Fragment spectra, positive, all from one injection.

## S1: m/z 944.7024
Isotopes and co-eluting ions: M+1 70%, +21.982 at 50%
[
(224.2376,31)
(236.2369,290) "C16H30N+"
(252.2681,92) "C17H34N+"
(254.2477,37)
(264.2681,1000) "C18H34N+"
(282.2786,117) "C18H36NO+"
(572.5754,39)
(584.5756,162) "C40H74NO+"
(586.5914,33)
(602.5860,482) "C40H76NO2+"
(764.6417,22)
(926.6905,120) "C52H96NO12+ (loss of H2O)"
]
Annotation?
Probably Hex2Cer 40:2;O2, C52H97NO13, as [M+H]+. Confidence 0.70. Retention time: 11.6 min. Energy setting: 25.

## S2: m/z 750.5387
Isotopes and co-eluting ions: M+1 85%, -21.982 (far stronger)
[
(81.0703,103) "C6H9+"
(83.0860,55) "C6H11+"
(88.1124,39)
(93.0701,43) "C7H9+"
(95.0858,102) "C7H11+"
(97.1015,55) "C7H13+"
(107.0857,43) "C8H11+"
(109.1012,67) "C8H13+"
(120.9661,465)
(121.1012,73) "C9H13+"
(133.1009,71) "C10H13+"
(135.1164,51) "C10H15+"
(145.9976,92) "C2H6NNaO3P+"
(164.0080,931) "C2H8NNaO4P+"
(184.0730,297)
(185.0765,119)
(186.0776,118)
(305.2834,99) "C21H37O+"
(387.2873,60) "C23H40NaO3+"
(412.2578,66) "C20H40NNaO4P+"
(441.2371,183) "C21H39NaO6P+"
(443.2507,45)
(587.5383,224)
(609.5202,266) "C39H70NaO3+"
(626.5749,42)
(627.5304,59)
(707.4971,1000) "C39H73NaO7P+ (loss of C2H5N)"
(750.5381,909) "precursor"
]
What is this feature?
Tentative composition C41H78NNaO7P+. This ion alone may not settle the call. Confidence 0.70. Retention time: 11.6 min. Energy setting: 25.

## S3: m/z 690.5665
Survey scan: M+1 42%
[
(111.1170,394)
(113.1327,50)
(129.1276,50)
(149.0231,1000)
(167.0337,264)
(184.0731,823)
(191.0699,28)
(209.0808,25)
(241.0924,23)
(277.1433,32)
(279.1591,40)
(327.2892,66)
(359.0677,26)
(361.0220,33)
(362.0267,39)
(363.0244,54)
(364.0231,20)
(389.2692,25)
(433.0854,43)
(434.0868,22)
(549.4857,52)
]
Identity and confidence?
Small ions: 129.1276 C8H17O+, 113.1327 C8H17+, 111.1170 C8H15+. Formula: undetermined. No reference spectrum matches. Retention time: 11.6 min. Energy setting: 25.

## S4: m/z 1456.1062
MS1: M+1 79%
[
(81.0702,29)
(95.0858,41) "C7H11+"
(109.1012,29)
(121.1011,26)
(126.0549,73) "C6H8NO2+"
(138.0548,55) "C7H8NO2+"
(144.0655,51) "C6H10NO3+"
(168.0651,29)
(186.0758,192) "C8H12NO4+"
(204.0864,537) "C8H14NO5+"
(205.0900,69)
(250.2524,27)
(264.2682,175) "C18H34N+"
(265.2758,49)
(274.0916,88)
(292.1021,48)
(305.2849,29)
(339.2888,1000) "C21H39O3+"
(361.2732,47) "C23H37O3+"
(366.1392,45)
(390.2758,350) "C20H41NO4P+"
(392.2907,28)
(563.5393,53)
(587.5388,118)
(618.6167,83)
(619.6194,91)
(728.5560,43)
(781.6696,35)
]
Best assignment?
Probably PE O-36:3, C41H78NO7P, as [2M+H]+. This ion alone may not settle the call. Confidence 0.75. Retention time: 11.6 min. Energy setting: 25.

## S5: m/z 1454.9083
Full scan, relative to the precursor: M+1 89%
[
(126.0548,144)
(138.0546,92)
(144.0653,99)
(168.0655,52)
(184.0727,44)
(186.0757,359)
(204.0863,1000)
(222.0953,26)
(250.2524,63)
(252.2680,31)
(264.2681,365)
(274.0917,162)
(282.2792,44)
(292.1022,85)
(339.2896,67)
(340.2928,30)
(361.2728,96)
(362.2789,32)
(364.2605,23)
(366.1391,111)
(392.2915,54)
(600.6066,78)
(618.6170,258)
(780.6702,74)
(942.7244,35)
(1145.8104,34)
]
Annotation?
Small ions: 168.0655 C8H10NO3+, 144.0653 C6H10NO3+, 126.0548 C6H8NO2+. Formula: undetermined. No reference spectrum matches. Retention time: 11.6 min. Energy setting: 25.

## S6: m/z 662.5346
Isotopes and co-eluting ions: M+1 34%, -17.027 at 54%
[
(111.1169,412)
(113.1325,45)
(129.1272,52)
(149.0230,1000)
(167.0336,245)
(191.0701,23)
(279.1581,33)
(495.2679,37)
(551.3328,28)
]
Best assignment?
Small ions: 149.0230 C8H5O3+, 129.1272 C8H17O+, 111.1169 C8H15+. Often a marker: 149.0230 (phthalate); isomers are possible. Formula: undetermined. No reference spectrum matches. Retention time: 11.6 min. Energy setting: 25.

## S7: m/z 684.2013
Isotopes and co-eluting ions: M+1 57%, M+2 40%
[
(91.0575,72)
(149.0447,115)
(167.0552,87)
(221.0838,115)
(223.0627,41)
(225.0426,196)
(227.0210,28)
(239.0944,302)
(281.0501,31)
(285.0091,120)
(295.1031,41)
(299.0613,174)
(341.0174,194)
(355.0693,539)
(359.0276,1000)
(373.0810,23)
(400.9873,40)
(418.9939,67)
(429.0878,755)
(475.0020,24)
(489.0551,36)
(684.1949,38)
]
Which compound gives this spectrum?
Reads as siloxane background ion. Confidence 0.95. Retention time: 11.6 min. Energy setting: 25.

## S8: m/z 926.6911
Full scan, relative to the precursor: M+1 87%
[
(85.0287,21)
(224.2367,22)
(236.2368,240) "C16H30N+"
(252.2678,101) "C17H34N+"
(254.2465,25)
(264.2679,1000) "C18H34N+"
(282.2789,99) "C18H36NO+"
(572.5765,38)
(584.5756,150) "C40H74NO+"
(586.5908,89) "C40H76NO+"
(602.5857,180) "C40H76NO2+"
(926.6906,281) "precursor"
]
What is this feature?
A weak lead: Hex2Cer 40:2;O2, C52H97NO13, [M+H-H2O]+. Confidence 0.54. Retention time: 11.6 min. Energy setting: 25.

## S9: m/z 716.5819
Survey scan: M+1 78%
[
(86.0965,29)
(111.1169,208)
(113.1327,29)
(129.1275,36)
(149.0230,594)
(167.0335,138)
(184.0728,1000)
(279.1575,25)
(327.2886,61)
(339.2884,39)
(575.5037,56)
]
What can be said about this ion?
Small ions: 149.0230 C8H5O3+, 111.1169 C8H15+. Often a marker: 149.0230 (phthalate); isomers are possible. Formula: undetermined. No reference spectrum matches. Retention time: 11.6 min. Energy setting: 25.

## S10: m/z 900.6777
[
(85.0287,26)
(184.0727,31)
(236.2366,206) "C16H30N+"
(252.2679,107) "C17H34N+"
(264.2679,1000) "C18H34N+"
(282.2784,97) "C18H36NO+"
(292.2989,30)
(312.3272,23)
(546.5609,48) "C37H72NO+"
(558.5597,170) "C38H72NO+"
(560.5755,86) "C38H74NO+"
(576.5703,204) "C38H74NO2+"
(900.6770,318) "precursor"
]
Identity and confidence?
Tentative composition C50H94NO12+. This ion alone may not settle the call. Confidence 0.57. Retention time: 11.6 min. Energy setting: 25.

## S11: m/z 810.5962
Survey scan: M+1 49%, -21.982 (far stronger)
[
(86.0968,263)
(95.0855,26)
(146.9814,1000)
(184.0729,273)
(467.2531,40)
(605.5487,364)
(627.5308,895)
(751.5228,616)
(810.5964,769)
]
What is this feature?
Small ions: 86.0968 C5H12N+. Formula: undetermined. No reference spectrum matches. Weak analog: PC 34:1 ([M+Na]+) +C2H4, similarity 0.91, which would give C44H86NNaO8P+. Retention time: 11.6 min. Energy setting: 25.

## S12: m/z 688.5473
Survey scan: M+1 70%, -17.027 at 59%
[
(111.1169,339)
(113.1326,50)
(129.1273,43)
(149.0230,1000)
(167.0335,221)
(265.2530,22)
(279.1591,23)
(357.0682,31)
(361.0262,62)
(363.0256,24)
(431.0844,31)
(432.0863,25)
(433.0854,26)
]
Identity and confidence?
Small ions: 149.0230 C8H5O3+, 113.1326 C8H17+, 111.1169 C8H15+. Often a marker: 149.0230 (phthalate); isomers are possible. Formula: undetermined. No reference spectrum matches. Retention time: 11.7 min. Energy setting: 25.

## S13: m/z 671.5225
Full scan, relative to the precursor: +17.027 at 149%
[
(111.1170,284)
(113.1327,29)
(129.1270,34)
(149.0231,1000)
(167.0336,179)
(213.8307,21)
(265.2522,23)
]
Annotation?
Candidate ion formulas, none certain: C42H71O6+ (87% of fragment height). Top candidate: [M+H]+ of C42H70O6. Assuming C42H71O6+: assigned ions: 167.0336 C8H7O4+, 149.0231 C8H5O3+, 111.1170 C8H15+. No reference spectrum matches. Retention time: 11.7 min. Energy setting: 25.

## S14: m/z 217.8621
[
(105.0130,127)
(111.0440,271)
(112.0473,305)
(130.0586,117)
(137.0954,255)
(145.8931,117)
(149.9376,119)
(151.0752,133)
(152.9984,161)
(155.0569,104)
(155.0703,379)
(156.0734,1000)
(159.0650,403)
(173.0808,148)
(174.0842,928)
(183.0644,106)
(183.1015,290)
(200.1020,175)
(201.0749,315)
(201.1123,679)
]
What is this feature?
Formula: undetermined. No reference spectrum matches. Retention time: 11.7 min. Energy setting: 25.

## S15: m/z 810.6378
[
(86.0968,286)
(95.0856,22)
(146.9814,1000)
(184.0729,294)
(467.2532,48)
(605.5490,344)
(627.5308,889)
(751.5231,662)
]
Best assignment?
Tentative composition C47H89NO7P+. The spectrum may be mixed. Retention time: 11.7 min. Energy setting: 25.

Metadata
Organism: Homo sapiens
MS platform: ABI Sciex 6600 TripleTOF
Material: Cultured cells
Genotype: wild type
Strain: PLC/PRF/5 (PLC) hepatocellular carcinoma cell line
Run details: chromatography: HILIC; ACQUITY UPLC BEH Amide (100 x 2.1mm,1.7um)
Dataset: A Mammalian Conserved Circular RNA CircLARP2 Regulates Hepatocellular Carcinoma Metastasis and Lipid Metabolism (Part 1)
